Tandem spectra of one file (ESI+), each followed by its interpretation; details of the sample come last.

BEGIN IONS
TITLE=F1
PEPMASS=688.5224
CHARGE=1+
57.070 44 C4H9+
69.070 5 C5H9+
71.086 36 C5H11+
73.065 9 C4H9O+
83.086 3
85.101 27 C6H13+
87.044 12 C4H7O2+
89.060 100 C4H9O2+
90.063 4
97.101 5 C7H13+
99.117 6 C7H15+
111.117 5 C8H15+
113.132 3
117.091 10 C6H13O2+
131.070 3
133.086 60 C6H13O3+
134.089 3
175.097 2
177.112 19 C8H17O4+
221.138 4
257.247 3
301.273 2
447.347 4
END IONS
[M+NH4]+ of C34H70O12; a weak lead is CCCCCCCCCCCCOCCOCCOCCOCCOCCOCCOCCOCCOCCOCCOCCO or something close to it. Estimated probability 0.57. Retention time: 4.4 min.
Candidates for C34H70O12 [M+NH4]+, with the chance of each: CCCCCCCCCCCCOCCOCCOCCOCCOCCOCCOCCOCCOCCOCCOCCO 57%; other 43%

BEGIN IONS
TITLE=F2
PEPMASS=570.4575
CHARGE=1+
57.070 47 C4H9+
69.070 6 C5H9+
71.086 47 C5H11+
72.089 2
73.065 5 C4H9O+
83.086 3
85.101 30 C6H13+
87.044 5 C4H7O2+
89.060 100 C4H9O2+
90.063 3
97.101 3
99.117 5 C7H15+
111.117 5 C8H15+
113.132 4
117.091 6 C6H13O2+
125.132 2
127.148 2
133.086 65 C6H13O3+
134.089 4
177.112 19 C8H17O4+
221.139 4
315.289 3
371.228 6 C16H35O9+ (C13H29N lost)
447.346 2
553.431 6 C29H61O9+ (NH3 lost)
554.434 2
END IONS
[M+NH4]+ of C29H60O9; a weak lead is CCCCCCCCCCCCCOCCOCCOCCOCCOCCOCCOCCOCCO or something close to it. Likely class: Organooxygen compounds. Estimated probability 0.52. Retention time: 4.5 min.
Candidates for C29H60O9 [M+NH4]+, with the chance of each: CCCCCCCCCCCCCOCCOCCOCCOCCOCCOCCOCCOCCO 41%; CC(C)CCCCCCCCCCOCCOCCOCCOCCOCCOCCOCCOCCO 10%; other 49%

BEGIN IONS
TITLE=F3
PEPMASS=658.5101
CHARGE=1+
57.070 33 C4H9+
69.070 4
71.086 35 C5H11+
73.065 7 C4H9O+
83.086 2
85.101 25 C6H13+
87.044 8 C4H7O2+
89.060 100 C4H9O2+
90.063 4
97.101 2
99.117 4
113.132 3
117.091 7 C6H13O2+
131.070 3
133.086 58 C6H13O3+
134.089 3
177.112 17 C8H17O4+
183.210 3
221.139 3
447.346 2
END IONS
[M+NH4]+ of C33H68O11; a weak lead is C13-Alcohol-10-ethoxylate, CCCCCCCCCCCCCOCCOCCOCCOCCOCCOCCOCCOCCOCCOCCO or something close to it. Estimated probability 0.53. Retention time: 4.7 min.
Candidates for C33H68O11 [M+NH4]+, with the chance of each: C13-Alcohol-10-ethoxylate, CCCCCCCCCCCCCOCCOCCOCCOCCOCCOCCOCCOCCOCCOCCO 38%; CC(C)CCCCCCCCCCOCCOCCOCCOCCOCCOCCOCCOCCOCCOCCO 4%; other 58%

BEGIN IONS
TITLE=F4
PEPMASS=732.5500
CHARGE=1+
55.055 4
57.070 39 C4H9+
59.050 5 C3H7O+
67.055 2
69.070 5 C5H9+
71.086 36 C5H11+
72.089 4
73.065 11 C4H9O+
81.070 4 C6H9+
83.086 5 C6H11+
85.101 25 C6H13+
86.105 4
87.044 25 C4H7O2+
89.060 100 C4H9O2+
90.063 11
95.086 5 C7H11+
97.101 10 C7H13+
99.117 3
107.086 3
109.101 4 C8H13+
111.117 4 C8H15+
113.059 2
117.091 11 C6H13O2+
125.096 5 C8H13O+
131.071 3
133.086 48 C6H13O3+
134.090 8
177.113 14 C8H17O4+
189.112 3
227.128 7 C12H19O4+
447.349 5
END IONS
Ion C36H78NO13+, likely [M+NH4]+ of C36H74O13; structure open. Estimated probability 0.90. Retention time: 4.6 min.
Candidates for C36H74O13 [M+NH4]+, with the chance of each: CCCCCCCCCCCCOCCOCCOCCOCCOCCOCCOCCOCCOCCOCCOCCOCCO 46%; other 54%

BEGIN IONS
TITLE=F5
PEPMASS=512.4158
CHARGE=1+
57.070 46 C4H9+
69.070 4 C5H9+
71.086 37 C5H11+
73.065 4 C4H9O+
83.086 4
85.101 32 C6H13+
87.044 4
89.060 100 C4H9O2+
90.063 4
97.101 6 C7H13+
99.117 7 C7H15+
111.117 5 C8H15+
113.132 3
117.091 5 C6H13O2+
133.086 62 C6H13O3+
134.089 4
177.112 19 C8H17O4+
221.138 4
239.149 2
257.247 3
283.175 2
301.273 4
327.201 11 C14H31O8+ (C12H27N lost)
447.347 3
495.389 11 C26H55O8+ (NH3 lost)
496.393 3
END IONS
[M+NH4]+ of C26H54O8; a weak lead is Dodecylheptaglycol, CCCCCCCCCCCCOCCOCCOCCOCCOCCOCCOCCO or something close to it. Likely class: Organooxygen compounds. Estimated probability 0.54. Retention time: 4.4 min.
Candidates for C26H54O8 [M+NH4]+, with the chance of each: Dodecylheptaglycol, CCCCCCCCCCCCOCCOCCOCCOCCOCCOCCOCCO 54%; other 46%

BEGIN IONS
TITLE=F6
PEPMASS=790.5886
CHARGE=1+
57.070 41 C4H9+
69.070 5 C5H9+
71.086 40 C5H11+
73.065 8 C4H9O+
83.086 3
85.101 26 C6H13+
87.044 14 C4H7O2+
89.060 100 C4H9O2+
90.063 3
97.101 3
99.117 4 C7H15+
111.117 4
113.132 3
117.091 10 C6H13O2+
131.070 4
133.086 56 C6H13O3+
134.089 3
161.117 2
175.096 2
177.112 16 C8H17O4+
221.139 3
447.348 2
END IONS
Ion C39H84NO14+, likely [M+NH4]+ of C39H80O14; structure open. Likely class: Organooxygen compounds. Estimated probability 0.90. Retention time: 4.5 min.
Candidates for C39H80O14 [M+NH4]+, with the chance of each: CCCCCCCCCCCCCOCCOCCOCCOCCOCCOCCOCCOCCOCCOCCOCCOCCOCCO 26%; CC(C)CCCCCCCCCCOCCOCCOCCOCCOCCOCCOCCOCCOCCOCCOCCOCCOCCO 5%; other 69%

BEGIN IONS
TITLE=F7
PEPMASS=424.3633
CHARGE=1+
57.070 50 C4H9+
58.074 2
69.070 5 C5H9+
71.086 46 C5H11+
72.089 2
73.065 3
83.086 3
85.101 36 C6H13+
89.060 100
90.063 4
95.086 2
97.101 6 C7H13+
99.117 7 C7H15+
111.117 5 C8H15+
113.132 3
133.086 67
134.089 4
151.096 5 C6H15O4+
177.112 11
195.123 4
239.149 31 C10H23O6+ (C12H27N lost)
240.152 4
257.247 2
407.337 26 C22H47O6+ (NH3 lost)
408.340 8
END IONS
[M+NH4]+ of C22H46O6; a weak lead is Laureth-5, CCCCCCCCCCCCOCCOCCOCCOCCOCCO or something close to it. Likely class: Organooxygen compounds. Estimated probability 0.69. Retention time: 4.4 min.
Candidates for C22H46O6 [M+NH4]+, with the chance of each: Laureth-5, CCCCCCCCCCCCOCCOCCOCCOCCOCCO 69%; CCCCCC(C)CCCCCOCCOCCOCCOCCOCCO 7%; CCCCCCCCC(C)CCOCCOCCOCCOCCOCCO 6%; CCCCCCC(C)CCCCOCCOCCOCCOCCOCCO 3%; other 15%

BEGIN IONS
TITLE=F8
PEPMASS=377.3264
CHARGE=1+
57.070 42 C4H9+
69.070 3
71.086 42 C5H11+
72.089 2
73.065 2
85.101 27 C6H13+
89.060 100
90.063 4
99.117 3
107.070 6 C4H11O3+
133.086 39
134.089 3
151.097 6 C6H15O4+
177.112 7
195.123 32 C8H19O5+ (C13H26 lost)
196.126 3
377.326 5 C21H45O5+ precursor
END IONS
[M+H]+ of C21H44O5; a weak lead is 2-[2-[2-(2-tridecoxyethoxy)ethoxy]ethoxy]ethanol, CCCCCCCCCCCCCOCCOCCOCCOCCO or something close to it. Likely class: Organooxygen compounds. Estimated probability 0.58. Retention time: 4.8 min.
Candidates for C21H44O5 [M+H]+, with the chance of each: 2-[2-[2-(2-tridecoxyethoxy)ethoxy]ethoxy]ethanol, CCCCCCCCCCCCCOCCOCCOCCOCCO 58%; other 42%

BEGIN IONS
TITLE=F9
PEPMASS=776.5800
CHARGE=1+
57.070 43 C4H9+
69.070 4
71.086 34 C5H11+
73.065 10 C4H9O+
83.086 3
85.101 26 C6H13+
87.044 16 C4H7O2+
89.060 100 C4H9O2+
90.063 3
97.101 5 C7H13+
99.117 5 C7H15+
101.060 5 C5H9O2+
111.117 4
113.132 3
117.091 10 C6H13O2+
125.096 2
131.070 4
133.086 57 C6H13O3+
134.089 3
161.117 2
175.097 2
177.112 16 C8H17O4+
221.138 3
227.128 2
447.347 5
END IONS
Ion C38H82NO14+, likely [M+NH4]+ of C38H78O14; structure open. Likely class: Organooxygen compounds. Estimated probability 0.85. Retention time: 4.4 min.
Candidates for C38H78O14 [M+NH4]+, with the chance of each: CCCCCCCCCCCCOCCOCCOCCOCCOCCOCCOCCOCCOCCOCCOCCOCCOCCO 30%; other 70%

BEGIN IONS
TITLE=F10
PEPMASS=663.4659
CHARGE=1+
57.070 2 C4H9+
71.086 2 C5H11+
73.029 2 C3H5O2+
81.070 1 C6H9+
85.101 1 C6H13+
87.044 1 C4H7O2+
89.060 5 C4H9O2+
90.063 1
95.086 1 C7H11+
97.101 1 C7H13+
105.070 1 C8H9+
107.086 1 C8H11+
125.096 1 C8H13O+
133.086 2 C6H13O3+
343.222 11
344.224 2
663.466 100 C33H68NaO11+ precursor
END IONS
Best ion formula, uncertain: C33H68NaO11+. Likely class: Organooxygen compounds. Another ion of the same compound would help confirm this. Estimated probability 0.90. Retention time: 4.7 min.

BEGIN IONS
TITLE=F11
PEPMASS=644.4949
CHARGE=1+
57.070 28 C4H9+
69.070 2
71.086 26 C5H11+
73.065 8 C4H9O+
83.086 2
85.101 18 C6H13+
87.044 9 C4H7O2+
89.060 100 C4H9O2+
90.063 4
97.101 4 C7H13+
99.117 3
111.117 3
117.091 8 C6H13O2+
131.070 2
133.086 47 C6H13O3+
134.089 3
177.112 14 C8H17O4+
221.139 2
257.247 5 C16H33O2+
301.274 3
447.348 4
END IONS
[M+NH4]+ of C32H66O11; a weak lead is CCCCCCCCCCCCOCCOCCOCCOCCOCCOCCOCCOCCOCCOCCO or something close to it. Likely class: Organooxygen compounds. Estimated probability 0.54. Retention time: 4.6 min.
Candidates for C32H66O11 [M+NH4]+, with the chance of each: CCCCCCCCCCCCOCCOCCOCCOCCOCCOCCOCCOCCOCCOCCO 54%; other 46%

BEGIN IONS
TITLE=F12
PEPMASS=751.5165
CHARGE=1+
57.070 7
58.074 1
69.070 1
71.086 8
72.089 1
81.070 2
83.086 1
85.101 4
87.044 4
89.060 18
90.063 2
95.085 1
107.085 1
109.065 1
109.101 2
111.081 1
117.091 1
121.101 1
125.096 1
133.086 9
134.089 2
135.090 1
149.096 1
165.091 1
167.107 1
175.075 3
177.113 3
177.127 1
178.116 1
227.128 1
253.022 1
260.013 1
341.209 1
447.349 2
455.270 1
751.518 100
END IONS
Low-mass fragments fit 121.101 C9H13+, 109.101 C8H13+, 107.085 C8H11+, 95.085 C7H11+, 89.060 C4H9O2+, 87.044 C4H7O2+, 85.101 C6H13+, 81.070 C6H9+, 71.086 C5H11+, 69.070 C5H9+, 57.070 C4H9+. Formula: undetermined. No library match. Retention time: 4.5 min.

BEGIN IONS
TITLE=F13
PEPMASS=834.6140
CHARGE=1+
57.070 33 C4H9+
69.070 4
71.086 34 C5H11+
73.065 9 C4H9O+
83.086 2
85.101 23 C6H13+
87.044 16 C4H7O2+
89.060 100 C4H9O2+
90.063 3
97.101 3
99.117 4
111.117 2
113.132 2
117.091 10 C6H13O2+
131.070 4 C6H11O3+
133.086 53 C6H13O3+
134.089 2
175.096 3
177.112 15 C8H17O4+
183.211 3
221.138 3
447.347 2
END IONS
Ion C41H88NO15+, likely [M+NH4]+ of C41H84O15; structure open. Estimated probability 0.83. Retention time: 4.6 min.
Candidates for C41H84O15 [M+NH4]+, with the chance of each: CCCCCCCCCCCCCOCCOCCOCCOCCOCCOCCOCCOCCOCCOCCOCCOCCOCCOCCO 28%; CC(C)CCCCCCCCCCOCCOCCOCCOCCOCCOCCOCCOCCOCCOCCOCCOCCOCCOCCO 6%; other 66%

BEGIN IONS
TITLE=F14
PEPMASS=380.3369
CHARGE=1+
57.070 61 C4H9+
58.074 3
69.070 4
71.086 55 C5H11+
72.089 3
83.086 2
85.101 40 C6H13+
86.105 2
89.060 100
90.063 3
97.101 5 C7H13+
99.117 6 C7H15+
107.070 6 C4H11O3+
111.117 5 C8H15+
113.133 2
133.086 48
134.089 3
151.097 8 C6H15O4+
177.112 11
195.123 62 C8H19O5+ (C12H27N lost)
196.126 6
261.109 5
363.311 48 C20H43O5+ (NH3 lost)
364.314 12
END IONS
[M+NH4]+ of C20H42O5; probably 3,6,9,12-Tetraoxatetracosan-1-ol, CCCCCCCCCCCCOCCOCCOCCOCCO or a near isomer. Likely class: Organooxygen compounds. Estimated probability 0.79. Retention time: 4.5 min.
Candidates for C20H42O5 [M+NH4]+, with the chance of each: 3,6,9,12-Tetraoxatetracosan-1-ol, CCCCCCCCCCCCOCCOCCOCCOCCO 79%; 2-[2-[2-[2-(5-methylundecoxy)ethoxy]ethoxy]ethoxy]ethanol, CCCCCCC(C)CCCCOCCOCCOCCOCCO 5%; other 16%

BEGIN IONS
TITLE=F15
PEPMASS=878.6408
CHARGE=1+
57.070 40 C4H9+
69.070 6 C5H9+
71.086 38 C5H11+
73.065 10 C4H9O+
83.086 3
85.101 26 C6H13+
87.044 18 C4H7O2+
89.060 100 C4H9O2+
90.063 4
97.101 3
99.117 3
111.117 4 C8H15+
113.133 2
117.091 12 C6H13O2+
131.070 5 C6H11O3+
133.086 54 C6H13O3+
134.089 3
161.117 3
175.097 2
177.112 14 C8H17O4+
221.138 3
447.346 4 C28H47O4+
END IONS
[M+NH4]+ of C43H88O16; a weak lead is CCCCCCCCCCCCCOCCOCCOCCOCCOCCOCCOCCOCCOCCOCCOCCOCCOCCOCCOCCO or something close to it. Estimated probability 0.51. Retention time: 4.5 min.
Candidates for C43H88O16 [M+NH4]+, with the chance of each: CCCCCCCCCCCCCOCCOCCOCCOCCOCCOCCOCCOCCOCCOCCOCCOCCOCCOCCOCCO 28%; CC(C)CCCCCCCCCCOCCOCCOCCOCCOCCOCCOCCOCCOCCOCCOCCOCCOCCOCCOCCO 7%; other 65%

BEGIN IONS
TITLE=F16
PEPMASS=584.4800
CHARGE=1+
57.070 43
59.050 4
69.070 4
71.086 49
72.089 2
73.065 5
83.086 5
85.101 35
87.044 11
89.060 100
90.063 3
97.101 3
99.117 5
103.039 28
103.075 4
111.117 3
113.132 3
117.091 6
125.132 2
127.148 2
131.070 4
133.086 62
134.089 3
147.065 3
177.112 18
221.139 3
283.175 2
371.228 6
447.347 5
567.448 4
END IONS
Low-mass fragments fit 103.039 C4H7O3+, 89.060 C4H9O2+, 87.044 C4H7O2+, 85.101 C6H13+, 83.086 C6H11+, 71.086 C5H11+, 57.070 C4H9+. Formula: undetermined. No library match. Retention time: 4.8 min.

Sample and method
Source: Homo sapiens
Mass spectrometer: Q Exactive
Extract: ethanol-water (9:1)
Method: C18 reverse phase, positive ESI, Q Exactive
Time: day 3
Material: arm skin swab
Keywords: SEED, untargeted metabolomics, fecal
MassIVE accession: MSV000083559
